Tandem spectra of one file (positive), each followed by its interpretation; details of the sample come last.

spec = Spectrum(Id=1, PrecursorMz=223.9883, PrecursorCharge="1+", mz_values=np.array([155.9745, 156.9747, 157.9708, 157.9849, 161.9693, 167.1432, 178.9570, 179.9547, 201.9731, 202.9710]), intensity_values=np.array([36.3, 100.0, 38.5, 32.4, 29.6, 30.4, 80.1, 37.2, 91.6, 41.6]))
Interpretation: Reads as inorganic or metal-containing ion. tR 11.9 min.

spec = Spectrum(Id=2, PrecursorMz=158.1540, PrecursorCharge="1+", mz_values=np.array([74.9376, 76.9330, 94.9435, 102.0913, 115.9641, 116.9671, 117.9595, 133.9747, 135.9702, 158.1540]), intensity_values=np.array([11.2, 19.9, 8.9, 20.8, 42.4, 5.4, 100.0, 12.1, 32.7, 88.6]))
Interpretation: Ion formula probably C9H20NO+. The call may need more than this one scan. Some main peaks are unassigned, so the spectrum may be mixed. tR 12.0 min.

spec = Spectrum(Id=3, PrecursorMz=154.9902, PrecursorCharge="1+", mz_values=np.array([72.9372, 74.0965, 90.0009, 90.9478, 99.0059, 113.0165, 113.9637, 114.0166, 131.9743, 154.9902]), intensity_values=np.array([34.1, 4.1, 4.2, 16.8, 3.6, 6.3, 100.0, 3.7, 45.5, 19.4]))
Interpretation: Reads as inorganic or metal-containing ion. tR 11.9 min.

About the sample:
Species named by the depositors: Mammalia
Mass spectrometer: Q Exactive
Extract: 50% methanol
Material: in vitro digested food
Method: LC-MS/MS, Q Exactive, DDA
Study: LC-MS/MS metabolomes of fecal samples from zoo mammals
